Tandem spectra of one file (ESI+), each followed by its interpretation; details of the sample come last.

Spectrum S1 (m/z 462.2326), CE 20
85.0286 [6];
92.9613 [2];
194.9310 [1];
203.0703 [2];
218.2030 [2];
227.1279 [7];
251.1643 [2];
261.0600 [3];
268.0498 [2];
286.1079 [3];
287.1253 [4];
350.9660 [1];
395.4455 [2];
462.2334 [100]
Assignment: Ion formula probably C21H36NO10+. This scan alone may not settle the call.

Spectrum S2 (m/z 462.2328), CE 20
85.0284 [5] C4H5O2+;
145.1087 [2];
222.1278 [3] C16H16N+;
226.1224 [6] C15H16NO+;
227.1280 [9] C12H19O4+;
250.1204 [2] C14H18O4+•;
261.0600 [5] C10H13O8+;
268.0511 [3];
286.1434 [2];
287.1249 [4];
372.3038 [2];
425.7596 [2];
455.8818 [2];
462.2336 [100] C21H36NO10+ precursor
Assignment: Ion formula probably C21H36NO10+. This scan alone may not settle the call. Confidence 0.75.

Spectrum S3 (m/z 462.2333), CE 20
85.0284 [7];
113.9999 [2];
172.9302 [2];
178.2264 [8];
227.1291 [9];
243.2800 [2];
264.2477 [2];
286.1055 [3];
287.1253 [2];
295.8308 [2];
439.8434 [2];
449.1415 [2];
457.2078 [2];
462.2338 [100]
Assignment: Ion formula probably C21H36NO10+. This scan alone may not settle the call.

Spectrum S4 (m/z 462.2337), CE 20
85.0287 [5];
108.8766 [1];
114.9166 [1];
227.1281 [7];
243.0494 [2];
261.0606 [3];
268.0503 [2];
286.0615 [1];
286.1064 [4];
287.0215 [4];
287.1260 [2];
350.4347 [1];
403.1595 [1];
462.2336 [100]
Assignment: Ion formula probably C21H36NO10+. This scan alone may not settle the call.

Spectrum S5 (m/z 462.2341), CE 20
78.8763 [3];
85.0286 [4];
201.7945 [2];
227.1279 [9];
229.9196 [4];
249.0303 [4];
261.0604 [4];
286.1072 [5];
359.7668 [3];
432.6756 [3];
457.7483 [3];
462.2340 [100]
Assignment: Ion formula probably C21H36NO10+. This scan alone may not settle the call.

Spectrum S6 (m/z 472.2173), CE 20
127.0752 [3];
142.0952 [4];
145.0496 [3];
146.1118 [3];
165.0910 [100] C10H13O2+;
169.1335 [4];
252.2249 [3];
261.1482 [33] C16H21O3+;
279.1590 [55] C16H23O4+;
296.1549 [3];
296.1872 [3];
297.1680 [4];
345.2965 [3];
445.0523 [3]
Assignment: [M+NH4]+ of C22H30O10; probably alpha-CEHC glucuronide, Cc1c(C)c2c(c(C)c1OC1OC(C(=O)O)C(O)C(O)C1O)CCC(C)(CCC(=O)O)O2 or a near isomer. Confidence 0.83.
Chance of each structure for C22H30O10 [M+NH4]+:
- alpha-CEHC glucuronide, Cc1c(C)c2c(c(C)c1OC1OC(C(=O)O)C(O)C(O)C1O)CCC(C)(CCC(=O)O)O2, p=35%
- other, p=65%

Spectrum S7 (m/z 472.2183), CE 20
127.0751 [6] C7H11O2+;
141.0186 [5] C6H5O4+;
145.0495 [5] C6H9O4+;
159.0282 [5] C6H7O5+;
165.0910 [100] C10H13O2+;
178.2274 [13];
259.2979 [5];
261.1485 [27] C16H21O3+;
278.7603 [5];
279.1589 [51] C16H23O4+;
295.1496 [6];
296.1537 [5];
297.1678 [5];
459.8793 [5]
Assignment: Ion formula probably C22H34NO10+. This scan alone may not settle the call. Confidence 0.70.
Chance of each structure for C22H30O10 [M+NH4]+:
- alpha-CEHC glucuronide, Cc1c(C)c2c(c(C)c1OC1OC(C(=O)O)C(O)C(O)C1O)CCC(C)(CCC(=O)O)O2, p=11%
- other, p=89%

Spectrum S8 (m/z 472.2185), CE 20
66.9249 [3];
74.0611 [5];
74.8796 [5];
85.0284 [5] C4H5O2+;
88.0279 [5];
127.0750 [5] C7H11O2+;
141.0182 [7] C6H5O4+;
145.0497 [6] C6H9O4+;
165.0911 [100] C10H13O2+;
261.1492 [40] C16H21O3+;
279.1593 [72] C16H23O4+;
339.2927 [4];
355.2714 [5];
426.1536 [5]
Assignment: [M+NH4]+ of C22H30O10; probably alpha-CEHC glucuronide, Cc1c(C)c2c(c(C)c1OC1OC(C(=O)O)C(O)C(O)C1O)CCC(C)(CCC(=O)O)O2 or a near isomer. Confidence 0.84.
Chance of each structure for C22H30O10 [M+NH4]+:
- alpha-CEHC glucuronide, Cc1c(C)c2c(c(C)c1OC1OC(C(=O)O)C(O)C(O)C1O)CCC(C)(CCC(=O)O)O2, p=35%
- other, p=65%

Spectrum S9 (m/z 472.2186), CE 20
85.0285 [6] C4H5O2+;
127.0390 [3];
127.0756 [4];
138.1704 [4];
141.0184 [5] C6H5O4+;
145.0497 [9] C6H9O4+;
165.0912 [100] C10H13O2+;
178.2270 [12];
210.1552 [3];
261.1486 [33] C16H21O3+;
279.1590 [54] C16H23O4+;
296.1290 [4];
296.1543 [3];
371.9721 [3]
Assignment: [M+NH4]+ of C22H30O10; probably alpha-CEHC glucuronide, Cc1c(C)c2c(c(C)c1OC1OC(C(=O)O)C(O)C(O)C1O)CCC(C)(CCC(=O)O)O2 or a near isomer. Confidence 0.83.
Chance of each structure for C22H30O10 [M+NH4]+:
- alpha-CEHC glucuronide, Cc1c(C)c2c(c(C)c1OC1OC(C(=O)O)C(O)C(O)C1O)CCC(C)(CCC(=O)O)O2, p=35%
- other, p=65%

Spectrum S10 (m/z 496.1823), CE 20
58.9096 [3];
97.0893 [3];
131.0054 [3];
158.0258 [3];
182.0592 [3];
203.0708 [100] C12H11O3+;
207.2037 [3];
221.0816 [8] C12H13O4+;
287.9617 [3];
320.1502 [30] C17H22NO5+;
379.1030 [21] C18H19O9+;
383.4373 [3];
474.3140 [3];
496.1837 [4] C23H30NO11+ precursor
Assignment: Ion formula probably C23H30NO11+. Confidence 0.76.

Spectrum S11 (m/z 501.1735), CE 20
68.0552 [1];
145.9708 [2];
202.8164 [2];
325.1413 [100] C18H22NaO4+;
362.0432 [2];
465.2113 [3];
470.7231 [2];
501.1743 [13] C24H30NaO10+ precursor
Assignment: Ion formula probably C24H30NaO10+. Confidence 0.65.

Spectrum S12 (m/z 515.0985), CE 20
84.9737 [5];
114.0664 [6];
311.0708 [18] C21H11O3+;
329.0811 [6] C21H13O4+;
339.1783 [7];
356.2424 [5];
365.0812 [10] C24H13O4+;
409.0699 [7];
425.1016 [5] C26H17O6+;
427.0791 [7];
437.0927 [7];
443.1137 [9] C26H19O7+;
469.0918 [60] C27H17O8+;
487.1029 [100] C27H19O9+
Assignment: Ion formula probably C28H19O10+. Confidence 0.63.

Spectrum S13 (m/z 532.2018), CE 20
110.0695 [3];
114.9592 [4];
122.0274 [100] C3H8NO2S+;
224.7840 [4];
229.1960 [4] C17H25+;
253.1954 [5] C19H25+;
260.8479 [4];
277.1956 [6] C21H25+;
295.2067 [20] C21H27O+;
313.2172 [16] C21H29O2+;
354.8258 [4];
411.1841 [42] C21H31O6S+;
515.1771 [24] C24H35O8S2+;
532.2036 [25] C24H38NO8S2+ precursor
Assignment: Ion formula probably C24H38NO8S2+. Class: Steroids and steroid derivatives. Confidence 0.62.

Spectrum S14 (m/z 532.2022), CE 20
65.9264 [3];
122.0272 [100] C3H8NO2S+;
257.7355 [4];
272.9188 [4];
277.1955 [6] C21H25+;
293.7130 [4];
295.2054 [24] C21H27O+;
313.2167 [11] C21H29O2+;
411.1839 [39] C21H31O6S+;
434.2363 [5] C24H36NO4S+;
437.4016 [4];
483.2036 [4];
515.1775 [26] C24H35O8S2+;
532.2034 [29] C24H38NO8S2+ precursor
Assignment: Ion formula probably C24H38NO8S2+. Confidence 0.62.

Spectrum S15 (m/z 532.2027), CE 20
66.0700 [5];
122.0271 [100] C3H8NO2S+;
178.2083 [5];
178.2285 [16];
277.1950 [7] C21H25+;
295.2050 [25];
313.2167 [16] C21H29O2+;
321.8234 [5];
349.2739 [5] C22H37O3+;
356.1508 [6] C21H26NS2+;
363.7809 [5];
411.1842 [38] C21H31O6S+;
515.1790 [22] C24H35O8S2+;
532.2065 [19] C24H38NO8S2+ precursor
Assignment: Ion formula probably C24H38NO8S2+. Confidence 0.62.

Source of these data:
Species named by the depositors: Homo sapiens
Study: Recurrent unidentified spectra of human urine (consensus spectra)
